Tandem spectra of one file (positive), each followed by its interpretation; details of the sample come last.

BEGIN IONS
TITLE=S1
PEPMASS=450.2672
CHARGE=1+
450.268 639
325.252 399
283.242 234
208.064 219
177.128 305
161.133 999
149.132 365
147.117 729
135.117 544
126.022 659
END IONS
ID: Tentatively CC(CC(=O)NCCS(=O)(=O)O)C1CCC2C3C(O)CC4CC(O)CCC4(C)C3CCC12C or a related isomer (C25H43NO6S, [M+H-2H2O]+). Class: Steroids and steroid derivatives. (p = 0.67). Retention time: 227 s.
Annotated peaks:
  450.268 precursor
  325.252 C23H33O+ (loss of C2H7NO3S)
  283.242 C21H31+ (loss of C4H9NO4S)
  208.064 C7H14NO4S+
  177.128 C12H17O+
  161.133 C12H17+
  149.132 C11H17+
  147.117 C11H15+
  135.117 C10H15+
  126.022 C2H8NO3S+

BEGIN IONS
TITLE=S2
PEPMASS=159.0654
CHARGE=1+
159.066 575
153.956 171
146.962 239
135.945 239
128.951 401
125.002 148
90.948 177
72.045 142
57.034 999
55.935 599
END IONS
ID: Ion formula probably C7H11O4+. May be an in-source fragment. Retention time: 181 s.

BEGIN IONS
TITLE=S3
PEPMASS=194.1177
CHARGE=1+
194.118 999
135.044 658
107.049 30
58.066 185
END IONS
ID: [M]+ of C11H16NO2; best candidate, uncertain: (4-carboxyphenyl)methyl-trimethylazanium, C[N+](C)(C)Cc1ccc(C(=O)O)cc1. (p = 0.58). Retention time: 215 s.
Chance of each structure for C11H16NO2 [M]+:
  (4-carboxyphenyl)methyl-trimethylazanium, C[N+](C)(C)Cc1ccc(C(=O)O)cc1 0.58
  (3-carboxyphenyl)methyl-trimethylazanium, C[N+](C)(C)Cc1cccc(C(=O)O)c1 0.06
  something else 0.36
Annotated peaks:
  194.118 precursor
  135.044 C8H7O2+ (loss of C3H9N)
  107.049 C7H7O+ (loss of C4H9NO)
  58.066 C3H8N+ (loss of C8H8O2)

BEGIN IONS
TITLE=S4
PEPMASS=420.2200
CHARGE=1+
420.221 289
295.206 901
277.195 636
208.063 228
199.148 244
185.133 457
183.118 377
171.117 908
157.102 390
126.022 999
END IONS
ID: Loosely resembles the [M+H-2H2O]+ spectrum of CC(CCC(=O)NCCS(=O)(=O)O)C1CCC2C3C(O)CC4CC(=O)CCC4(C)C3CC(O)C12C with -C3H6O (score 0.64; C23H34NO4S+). Ranked ion formulas (unconfirmed): C23H34NO4S+ (95% of fragment height); C26H31ClN3+ (95% of fragment height). Top candidate: [M+H]+ of C23H33NO4S. Under C23H34NO4S+: fragment formulas: 295.206 C21H27O+, 277.195 C21H25+, 208.063 C7H14NO4S+, 199.148 C15H19+, 185.133 C14H17+, 183.118 C14H15+, 171.117 C13H15+, 157.102 C12H13+, 126.022 C2H8NO3S+. Retention time: 253 s.

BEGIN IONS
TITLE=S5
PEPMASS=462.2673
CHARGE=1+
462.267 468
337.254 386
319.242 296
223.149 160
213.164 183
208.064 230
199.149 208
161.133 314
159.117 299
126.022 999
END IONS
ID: Ion formula probably C26H40NO4S+. (p = 0.64). Retention time: 236 s.
Annotated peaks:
  462.267 precursor
  337.254 C24H33O+ (loss of C2H7NO3S)
  319.242 C24H31+ (loss of C2H9NO4S)
  223.149 C17H19+
  213.164 C16H21+
  208.064 C7H14NO4S+
  199.149 C15H19+
  161.133 C12H17+
  159.117 C12H15+
  126.022 C2H8NO3S+

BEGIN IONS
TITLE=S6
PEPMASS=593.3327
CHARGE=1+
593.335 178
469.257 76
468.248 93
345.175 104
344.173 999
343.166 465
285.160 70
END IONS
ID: C33H45N4O6+; most likely C33H44N4O6 as [M+H]+. No structure assigned. Class: Tetrapyrroles and derivatives. (p = 0.74). Retention time: 231 s.
Chance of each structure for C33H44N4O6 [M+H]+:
  CCC1=C(C)C(Cc2[nH]c(C=C3N=C(CC4NC(=O)C(C)C4CC)C(C)=C3CCC(=O)O)c(CCC(=O)O)c2C)NC1=O (in silico) 0.16
  something else 0.84
Annotated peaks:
  593.335 precursor
  468.248 C26H34N3O5+ (loss of C7H11NO)
  344.173 C19H24N2O4+•
  343.166 C19H23N2O4+
  285.160 C17H21N2O2+

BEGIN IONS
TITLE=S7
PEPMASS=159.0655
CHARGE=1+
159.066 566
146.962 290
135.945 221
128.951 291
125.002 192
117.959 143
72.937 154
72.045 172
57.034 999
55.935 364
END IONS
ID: Ion formula probably C7H11O4+. May be an in-source fragment. Retention time: 212 s.

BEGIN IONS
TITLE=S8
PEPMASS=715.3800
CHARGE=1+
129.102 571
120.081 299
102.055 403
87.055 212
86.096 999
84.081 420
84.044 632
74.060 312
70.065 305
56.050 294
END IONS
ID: Small ions: 129.102 C6H13N2O+, 120.081 C8H10N+, 102.055 C4H8NO2+, 87.055 C3H7N2O+, 86.096 C5H12N+, 84.081 C5H10N+, 84.044 C4H6NO+, 74.060 C3H8NO+, 70.065 C4H8N+, 56.050 C3H6N+. Commonly read as 120.081 (phenylalanine immonium), 86.096 (leucine or isoleucine immonium), 84.081 (lysine or pipecolate immonium), though other structures fit. Retention time: 251 s.

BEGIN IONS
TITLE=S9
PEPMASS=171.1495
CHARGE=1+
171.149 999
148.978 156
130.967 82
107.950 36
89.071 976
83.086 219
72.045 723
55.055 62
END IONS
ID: C9H19N2O+; most likely C9H18N2O as [M+H]+. No structure assigned. (p = 0.90). Retention time: 188 s.
Chance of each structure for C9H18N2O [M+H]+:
  3-Cyclohexyl-1,1-dimethylurea, CN(C)C(=O)NC1CCCCC1 0.28
  something else 0.72
Annotated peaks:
  171.149 precursor
  89.071 C3H9N2O+ (loss of C6H10)
  83.086 C6H11+ (loss of C3H8N2O)
  72.045 C3H6NO+ (loss of C6H13N)
  55.055 C4H7+ (loss of C5H12N2O)

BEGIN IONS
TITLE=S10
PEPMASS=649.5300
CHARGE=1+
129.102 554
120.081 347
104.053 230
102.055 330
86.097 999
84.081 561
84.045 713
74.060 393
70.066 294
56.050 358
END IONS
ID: Ranked ion formulas (unconfirmed): C42H69N2O3+ (83% of fragment height). Top candidate: [M+H]+ of C42H68N2O3. Under C42H69N2O3+: main product ions: 129.102 C6H13N2O+, 120.081 C8H10N+, 102.055 C4H8NO2+, 86.097 C5H12N+, 84.081 C5H10N+, 84.045 C4H6NO+, 74.060 C3H8NO+, 70.066 C4H8N+, 56.050 C3H6N+. Retention time: 248 s.

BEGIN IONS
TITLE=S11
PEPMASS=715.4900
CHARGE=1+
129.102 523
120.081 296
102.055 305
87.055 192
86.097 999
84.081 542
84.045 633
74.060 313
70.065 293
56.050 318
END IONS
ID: Small ions: 129.102 C6H13N2O+, 120.081 C8H10N+, 102.055 C4H8NO2+, 87.055 C3H7N2O+, 86.097 C5H12N+, 84.081 C5H10N+, 84.045 C4H6NO+, 74.060 C3H8NO+, 70.065 C4H8N+, 56.050 C3H6N+. Commonly read as 120.081 (phenylalanine immonium), 86.097 (leucine or isoleucine immonium), 84.081 (lysine or pipecolate immonium), though other structures fit. Retention time: 249 s.

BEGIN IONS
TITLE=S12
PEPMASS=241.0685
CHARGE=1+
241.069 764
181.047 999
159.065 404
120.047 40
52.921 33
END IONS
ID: [M+Na]+ of C9H14O6; best candidate, uncertain: triacetin, CC(=O)OCC(COC(C)=O)OC(C)=O. (p = 0.58). Retention time: 184 s.
Chance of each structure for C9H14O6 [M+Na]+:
  triacetin, CC(=O)OCC(COC(C)=O)OC(C)=O 0.58
  dimethyl 3-acetyloxypentanedioate, COC(=O)CC(CC(=O)OC)OC(C)=O 0.05
  something else 0.37
Annotated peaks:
  241.069 precursor
  181.047 C7H10NaO4+ (loss of C2H4O2)
  159.065 C7H11O4+ (loss of C2H3NaO2)

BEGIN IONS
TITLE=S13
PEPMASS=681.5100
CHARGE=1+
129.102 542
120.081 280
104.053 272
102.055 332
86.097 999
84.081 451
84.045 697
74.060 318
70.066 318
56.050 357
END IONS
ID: Small ions: 129.102 C6H13N2O+, 120.081 C8H10N+, 102.055 C4H8NO2+, 86.097 C5H12N+, 84.081 C5H10N+, 84.045 C4H6NO+, 74.060 C3H8NO+, 70.066 C4H8N+, 56.050 C3H6N+. Commonly read as 120.081 (phenylalanine immonium), 86.097 (leucine or isoleucine immonium), 84.081 (lysine or pipecolate immonium), though other structures fit. Retention time: 262 s.

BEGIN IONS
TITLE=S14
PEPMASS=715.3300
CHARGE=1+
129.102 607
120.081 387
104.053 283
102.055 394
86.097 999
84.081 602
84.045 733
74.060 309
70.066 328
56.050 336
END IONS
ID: Small ions: 129.102 C6H13N2O+, 120.081 C8H10N+, 102.055 C4H8NO2+, 86.097 C5H12N+, 84.081 C5H10N+, 84.045 C4H6NO+, 74.060 C3H8NO+, 70.066 C4H8N+, 56.050 C3H6N+. Commonly read as 120.081 (phenylalanine immonium), 86.097 (leucine or isoleucine immonium), 84.081 (lysine or pipecolate immonium), though other structures fit. Retention time: 257 s.

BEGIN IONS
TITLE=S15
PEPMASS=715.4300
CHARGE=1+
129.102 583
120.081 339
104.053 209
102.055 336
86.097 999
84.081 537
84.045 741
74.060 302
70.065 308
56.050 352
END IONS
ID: Small ions: 129.102 C6H13N2O+, 120.081 C8H10N+, 102.055 C4H8NO2+, 86.097 C5H12N+, 84.081 C5H10N+, 84.045 C4H6NO+, 74.060 C3H8NO+, 70.065 C4H8N+, 56.050 C3H6N+. Commonly read as 120.081 (phenylalanine immonium), 86.097 (leucine or isoleucine immonium), 84.081 (lysine or pipecolate immonium), though other structures fit. Retention time: 255 s.

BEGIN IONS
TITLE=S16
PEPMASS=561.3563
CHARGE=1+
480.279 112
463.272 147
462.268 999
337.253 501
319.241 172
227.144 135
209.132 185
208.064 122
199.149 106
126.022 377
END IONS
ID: C28H53N2O7S+; most likely C28H49NO7S as [M+NH4]+. No structure assigned. (p = 0.74). Retention time: 252 s.
Annotated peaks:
  480.279 C26H42NO5S+ (loss of C2H11NO2)
  462.268 C26H40NO4S+ (loss of C2H13NO3)
  337.253 C16H37N2O3S+
  319.241 C16H35N2O2S+
  227.144 C16H19O+
  208.064 C7H14NO4S+
  199.149 C15H19+
  126.022 C2H8NO3S+

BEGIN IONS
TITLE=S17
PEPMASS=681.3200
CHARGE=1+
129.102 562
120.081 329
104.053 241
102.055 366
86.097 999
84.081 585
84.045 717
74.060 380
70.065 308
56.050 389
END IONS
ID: Ranked ion formulas (unconfirmed): C37H49N2O8S+ (97% of fragment height). Small ions: 129.102 C6H13N2O+, 120.081 C8H10N+, 102.055 C4H8NO2+, 86.097 C5H12N+, 84.081 C5H10N+, 84.045 C4H6NO+, 74.060 C3H8NO+, 70.065 C4H8N+, 56.050 C3H6N+. Commonly read as 120.081 (phenylalanine immonium), 86.097 (leucine or isoleucine immonium), 84.081 (lysine or pipecolate immonium), though other structures fit. Retention time: 247 s.

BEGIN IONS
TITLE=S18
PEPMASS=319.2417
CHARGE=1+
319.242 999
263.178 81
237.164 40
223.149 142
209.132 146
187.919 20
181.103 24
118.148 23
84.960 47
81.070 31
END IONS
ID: Ion formula probably C24H31+. (p = 0.70). Retention time: 226 s.
Annotated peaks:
  319.242 precursor
  237.164 C18H21+ (loss of C6H10)
  223.149 C17H19+ (loss of C7H12)
  209.132 C16H17+ (loss of C8H14)
  81.070 C6H9+

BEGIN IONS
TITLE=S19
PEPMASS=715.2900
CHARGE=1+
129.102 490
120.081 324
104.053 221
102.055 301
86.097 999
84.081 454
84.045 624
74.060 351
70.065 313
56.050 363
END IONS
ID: Ranked ion formulas (unconfirmed): C36H47N2O11S+ (97% of fragment height). Small ions: 129.102 C6H13N2O+, 120.081 C8H10N+, 102.055 C4H8NO2+, 86.097 C5H12N+, 84.081 C5H10N+, 84.045 C4H6NO+, 74.060 C3H8NO+, 70.065 C4H8N+, 56.050 C3H6N+. Commonly read as 120.081 (phenylalanine immonium), 86.097 (leucine or isoleucine immonium), 84.081 (lysine or pipecolate immonium), though other structures fit. Retention time: 253 s.

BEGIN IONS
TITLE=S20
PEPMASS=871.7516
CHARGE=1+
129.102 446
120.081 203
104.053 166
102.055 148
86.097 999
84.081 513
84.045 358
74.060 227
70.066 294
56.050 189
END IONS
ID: Small ions: 129.102 C6H13N2O+, 120.081 C8H10N+, 102.055 C4H8NO2+, 86.097 C5H12N+, 84.081 C5H10N+, 84.045 C4H6NO+, 74.060 C3H8NO+, 70.066 C4H8N+, 56.050 C3H6N+. Commonly read as 120.081 (phenylalanine immonium), 86.097 (leucine or isoleucine immonium), 84.081 (lysine or pipecolate immonium), though other structures fit. Retention time: 246 s.

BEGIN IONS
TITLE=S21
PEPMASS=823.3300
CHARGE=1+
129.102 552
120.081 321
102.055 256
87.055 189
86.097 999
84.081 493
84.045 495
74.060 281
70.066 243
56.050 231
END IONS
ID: Small ions: 129.102 C6H13N2O+, 120.081 C8H10N+, 102.055 C4H8NO2+, 87.055 C3H7N2O+, 86.097 C5H12N+, 84.081 C5H10N+, 84.045 C4H6NO+, 74.060 C3H8NO+, 70.066 C4H8N+, 56.050 C3H6N+. Commonly read as 120.081 (phenylalanine immonium), 86.097 (leucine or isoleucine immonium), 84.081 (lysine or pipecolate immonium), though other structures fit. Retention time: 254 s.

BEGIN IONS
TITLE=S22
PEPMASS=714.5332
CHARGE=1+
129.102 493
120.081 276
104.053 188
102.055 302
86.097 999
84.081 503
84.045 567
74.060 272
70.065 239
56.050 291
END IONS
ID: Small ions: 129.102 C6H13N2O+, 120.081 C8H10N+, 102.055 C4H8NO2+, 86.097 C5H12N+, 84.081 C5H10N+, 84.045 C4H6NO+, 74.060 C3H8NO+, 70.065 C4H8N+, 56.050 C3H6N+. Commonly read as 120.081 (phenylalanine immonium), 86.097 (leucine or isoleucine immonium), 84.081 (lysine or pipecolate immonium), though other structures fit. Retention time: 249 s.

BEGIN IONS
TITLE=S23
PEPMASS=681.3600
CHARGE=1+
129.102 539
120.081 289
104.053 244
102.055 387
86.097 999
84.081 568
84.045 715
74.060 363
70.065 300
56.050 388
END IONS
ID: Small ions: 129.102 C6H13N2O+, 120.081 C8H10N+, 102.055 C4H8NO2+, 86.097 C5H12N+, 84.081 C5H10N+, 84.045 C4H6NO+, 74.060 C3H8NO+, 70.065 C4H8N+, 56.050 C3H6N+. Commonly read as 120.081 (phenylalanine immonium), 86.097 (leucine or isoleucine immonium), 84.081 (lysine or pipecolate immonium), though other structures fit. Retention time: 244 s.

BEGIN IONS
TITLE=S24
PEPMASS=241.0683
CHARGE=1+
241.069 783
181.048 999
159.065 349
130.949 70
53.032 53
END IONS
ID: Tentatively triacetin, CC(=O)OCC(COC(C)=O)OC(C)=O or a related isomer (C9H14O6, [M+Na]+). (p = 0.61). Retention time: 215 s.
Chance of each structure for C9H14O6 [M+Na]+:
  triacetin, CC(=O)OCC(COC(C)=O)OC(C)=O 0.44
  dimethyl 3-acetyloxypentanedioate, COC(=O)CC(CC(=O)OC)OC(C)=O 0.06
  something else 0.50
Annotated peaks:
  241.069 precursor
  181.048 C7H10NaO4+ (loss of C2H4O2)
  159.065 C7H11O4+ (loss of C2H3NaO2)

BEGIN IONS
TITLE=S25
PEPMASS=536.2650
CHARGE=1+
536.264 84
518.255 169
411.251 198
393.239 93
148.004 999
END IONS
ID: Tentatively CC(CCC(=O)NCCS(=O)(=O)O)C1CCC2C3C(O)CC4CC(O)CCC4(C)C3CC(=O)C12C or a related isomer (C26H43NO7S, [M+Na]+). Class: Steroids and steroid derivatives. (p = 0.64). Retention time: 235 s.
Annotated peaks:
  536.264 precursor
  518.255 C26H41NNaO6S+ (loss of H2O)
  411.251 C24H36NaO4+ (loss of C2H7NO3S)

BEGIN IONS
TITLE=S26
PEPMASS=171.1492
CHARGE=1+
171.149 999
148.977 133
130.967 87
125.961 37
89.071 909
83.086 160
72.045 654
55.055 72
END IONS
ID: C9H19N2O+; most likely C9H18N2O as [M+H]+. No structure assigned. (p = 0.90). Retention time: 259 s.
Chance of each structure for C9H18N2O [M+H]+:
  3-Cyclohexyl-1,1-dimethylurea, CN(C)C(=O)NC1CCCCC1 0.28
  something else 0.72
Annotated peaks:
  171.149 precursor
  89.071 C3H9N2O+ (loss of C6H10)
  83.086 C6H11+ (loss of C3H8N2O)
  72.045 C3H6NO+ (loss of C6H13N)
  55.055 C4H7+ (loss of C5H12N2O)

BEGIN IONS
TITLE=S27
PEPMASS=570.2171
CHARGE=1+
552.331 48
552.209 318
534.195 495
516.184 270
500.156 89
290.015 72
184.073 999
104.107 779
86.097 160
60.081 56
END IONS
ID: Ranked ion formulas (unconfirmed): C26H36NO13+ (78% of fragment height). Under C26H36NO13+: assigned ions: 552.209 C26H34NO12+, 534.195 C26H32NO11+, 500.156 C25H26NO10+, 290.015 C9H8NO10+, 104.107 C5H14NO+, 86.097 C5H12N+, 60.081 C3H10N+. Neutral losses: 2 H2O to 534.195. Retention time: 225 s.

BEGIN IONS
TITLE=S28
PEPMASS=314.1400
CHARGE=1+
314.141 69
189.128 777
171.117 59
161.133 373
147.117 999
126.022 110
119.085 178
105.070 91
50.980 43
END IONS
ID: Ion formula probably C15H24NO4S+. (p = 0.69). Retention time: 231 s.
Annotated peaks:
  314.141 precursor
  189.128 C13H17O+ (loss of C2H7NO3S)
  171.117 C13H15+ (loss of C2H9NO4S)
  161.133 C12H17+ (loss of C3H7NO4S)
  147.117 C11H15+ (loss of C4H9NO4S)
  126.022 C2H8NO3S+ (loss of C13H16O)
  119.085 C9H11+ (loss of C6H13NO4S)
  105.070 C8H9+

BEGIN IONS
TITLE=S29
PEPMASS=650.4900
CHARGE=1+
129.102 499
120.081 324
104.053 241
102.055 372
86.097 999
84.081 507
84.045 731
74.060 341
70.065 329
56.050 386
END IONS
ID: Small ions: 129.102 C6H13N2O+, 120.081 C8H10N+, 102.055 C4H8NO2+, 86.097 C5H12N+, 84.081 C5H10N+, 84.045 C4H6NO+, 74.060 C3H8NO+, 70.065 C4H8N+, 56.050 C3H6N+. Commonly read as 120.081 (phenylalanine immonium), 86.097 (leucine or isoleucine immonium), 84.081 (lysine or pipecolate immonium), though other structures fit. Retention time: 243 s.

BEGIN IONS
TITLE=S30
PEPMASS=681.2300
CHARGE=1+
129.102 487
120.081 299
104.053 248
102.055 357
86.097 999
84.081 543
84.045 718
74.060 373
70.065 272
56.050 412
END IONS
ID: Ranked ion formulas (unconfirmed): C26H41N4O15S+ (100% of fragment height). Small ions: 129.102 C6H13N2O+, 120.081 C8H10N+, 102.055 C4H8NO2+, 86.097 C5H12N+, 84.081 C5H10N+, 84.045 C4H6NO+, 74.060 C3H8NO+, 70.065 C4H8N+, 56.050 C3H6N+. Commonly read as 120.081 (phenylalanine immonium), 86.097 (leucine or isoleucine immonium), 84.081 (lysine or pipecolate immonium), though other structures fit. Retention time: 248 s.

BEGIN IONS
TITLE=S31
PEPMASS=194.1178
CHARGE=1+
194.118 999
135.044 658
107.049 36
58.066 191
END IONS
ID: [M]+ of C11H16NO2; best candidate, uncertain: (4-carboxyphenyl)methyl-trimethylazanium, C[N+](C)(C)Cc1ccc(C(=O)O)cc1. (p = 0.58). Retention time: 184 s.
Chance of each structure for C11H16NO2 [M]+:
  (4-carboxyphenyl)methyl-trimethylazanium, C[N+](C)(C)Cc1ccc(C(=O)O)cc1 0.58
  (3-carboxyphenyl)methyl-trimethylazanium, C[N+](C)(C)Cc1cccc(C(=O)O)c1 0.06
  something else 0.36
Annotated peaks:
  194.118 precursor
  135.044 C8H7O2+ (loss of C3H9N)
  107.049 C7H7O+ (loss of C4H9NO)
  58.066 C3H8N+ (loss of C8H8O2)

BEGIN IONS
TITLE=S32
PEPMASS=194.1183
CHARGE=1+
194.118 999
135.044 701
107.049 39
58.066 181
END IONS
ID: [M]+ of C11H16NO2; best candidate, uncertain: (4-carboxyphenyl)methyl-trimethylazanium, C[N+](C)(C)Cc1ccc(C(=O)O)cc1. (p = 0.58). Retention time: 250 s.
Chance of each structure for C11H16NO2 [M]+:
  (4-carboxyphenyl)methyl-trimethylazanium, C[N+](C)(C)Cc1ccc(C(=O)O)cc1 0.58
  (3-carboxyphenyl)methyl-trimethylazanium, C[N+](C)(C)Cc1cccc(C(=O)O)c1 0.06
  something else 0.36
Annotated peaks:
  194.118 precursor
  135.044 C8H7O2+ (loss of C3H9N)
  107.049 C7H7O+ (loss of C4H9NO)
  58.066 C3H8N+ (loss of C8H8O2)

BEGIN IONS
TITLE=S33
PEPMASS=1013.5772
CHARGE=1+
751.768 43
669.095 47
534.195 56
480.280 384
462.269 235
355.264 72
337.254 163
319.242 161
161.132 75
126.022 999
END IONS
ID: Ion formula probably C52H89N2O13S2+. This ion alone may not settle the call. (p = 0.81). Retention time: 232 s.
Annotated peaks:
  355.264 C24H35O2+
  161.132 C12H17+
  126.022 C2H8NO3S+

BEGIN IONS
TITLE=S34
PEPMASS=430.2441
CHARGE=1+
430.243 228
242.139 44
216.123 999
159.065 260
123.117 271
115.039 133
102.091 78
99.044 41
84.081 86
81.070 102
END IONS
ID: [M+H]+ of C21H35NO8, probably COC(=O)CCC(=O)OCCN1C(C)(C)CC(OC(=O)CCC(=O)OC)CC1(C)C. Class: Carboxylic acids and derivatives. (p = 0.78). Retention time: 182 s.
Chance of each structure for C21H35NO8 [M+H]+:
  COC(=O)CCC(=O)OCCN1C(C)(C)CC(OC(=O)CCC(=O)OC)CC1(C)C 0.78
  something else 0.22
Annotated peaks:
  430.243 precursor
  242.139 C12H20NO4+ (loss of C9H16O4)
  216.123 C10H18NO4+
  159.065 C7H11O4+
  123.117 C9H15+
  115.039 C5H7O3+
  102.091 C5H12NO+
  99.044 C5H7O2+
  84.081 C5H10N+ tetrahydropyridinium (piperidine type)
  81.070 C6H9+

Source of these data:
Source: Mus musculus
Instrument: Q Exactive
Study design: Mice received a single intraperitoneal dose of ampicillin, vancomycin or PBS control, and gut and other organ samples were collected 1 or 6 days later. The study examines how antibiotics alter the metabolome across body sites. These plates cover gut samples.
Sample: extract: methanol-water (1:1); method: reverse phase C18, positive ESI, Q Exactive
Study: ABX 3D Mouse Plates 1-16
Tags: 3DMouse
